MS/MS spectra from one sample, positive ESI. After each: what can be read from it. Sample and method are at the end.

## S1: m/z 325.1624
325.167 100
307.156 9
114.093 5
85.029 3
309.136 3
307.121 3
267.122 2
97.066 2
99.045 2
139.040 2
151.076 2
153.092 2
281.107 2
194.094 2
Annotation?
Small ions: 153.092 C9H13O2+. Formula: undetermined. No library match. It comes off at 73 s.

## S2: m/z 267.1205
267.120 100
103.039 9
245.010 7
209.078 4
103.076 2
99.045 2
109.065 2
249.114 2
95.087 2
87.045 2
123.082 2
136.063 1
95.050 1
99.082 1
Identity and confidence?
Ion formula probably C12H20NaO5+. This scan alone may not settle the call. It comes off at 73 s.

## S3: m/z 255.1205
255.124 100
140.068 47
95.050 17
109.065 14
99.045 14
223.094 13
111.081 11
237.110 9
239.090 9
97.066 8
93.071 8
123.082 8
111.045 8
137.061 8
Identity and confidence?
Precursor loses H2O to 237.110, CH4O to 223.094. Small ions: 111.081 C7H11O+, 99.045 C5H7O2+. Formula: undetermined. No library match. It comes off at 74 s.

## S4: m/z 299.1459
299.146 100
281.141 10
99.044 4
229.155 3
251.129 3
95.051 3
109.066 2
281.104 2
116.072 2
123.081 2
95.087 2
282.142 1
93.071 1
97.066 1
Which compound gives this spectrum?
Composition C13H24NaO6+; not identified further. This scan alone may not settle the call. It comes off at 74 s.

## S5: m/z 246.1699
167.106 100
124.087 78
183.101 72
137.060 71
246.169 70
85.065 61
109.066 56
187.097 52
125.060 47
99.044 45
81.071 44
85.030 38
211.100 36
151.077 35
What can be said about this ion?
Precursor loses C3H9N to 187.097. Fragments: 183.101 C10H15O3+, 167.106 C10H15O2+. Ion formula probably C12H24NO4+. It comes off at 75 s.

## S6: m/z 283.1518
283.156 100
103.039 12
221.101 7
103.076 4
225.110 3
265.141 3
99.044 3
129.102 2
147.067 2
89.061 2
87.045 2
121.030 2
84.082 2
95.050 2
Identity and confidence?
Precursor loses H2O to 265.141. Small ions: 103.076 C5H11O2+, 103.039 C4H7O3+, 99.044 C5H7O2+. Formula: undetermined. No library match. It comes off at 75 s.

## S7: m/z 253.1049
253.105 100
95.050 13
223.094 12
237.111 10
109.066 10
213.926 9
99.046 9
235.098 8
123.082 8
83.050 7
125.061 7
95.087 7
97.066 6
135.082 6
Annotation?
Precursor loses CH2O to 223.094. Main product ions: 223.094 C10H16NaO4+, 95.050 C6H7O+. Ion formula probably C11H18NaO5+. It comes off at 76 s.

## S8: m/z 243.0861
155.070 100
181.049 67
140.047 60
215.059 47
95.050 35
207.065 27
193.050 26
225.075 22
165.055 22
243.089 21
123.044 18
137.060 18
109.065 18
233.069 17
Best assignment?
Precursor loses H2O to 225.075, 2 H2O to 207.065. [M+H]+ of C11H14O6; best candidate, uncertain: 2,3-dihydroxy-1-(4-hydroxy-3,5-dimethoxyphenyl)propan-1-one, COc1cc(C(=O)C(O)CO)cc(OC)c1O. (p = 0.57). It comes off at 76 s.
Chance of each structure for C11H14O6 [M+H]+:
  2,3-dihydroxy-1-(4-hydroxy-3,5-dimethoxyphenyl)propan-1-one, COc1cc(C(=O)C(O)CO)cc(OC)c1O 0.57
  methyl 2-hydroxy-2-(4-hydroxy-3,5-dimethoxyphenyl)acetate, COC(=O)C(O)c1cc(OC)c(O)c(OC)c1 0.04
  syringylglycerol, COc1cc(C(=O)OCCO)cc(OC)c1O 0.03
  something else 0.36

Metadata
Listed for the study as a whole: Homo sapiens, environmental samples
Mass spectrometer: Orbitrap (Q-Exactive)
Study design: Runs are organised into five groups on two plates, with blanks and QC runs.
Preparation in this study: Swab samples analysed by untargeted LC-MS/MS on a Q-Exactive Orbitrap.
Sample metadata: material: swab
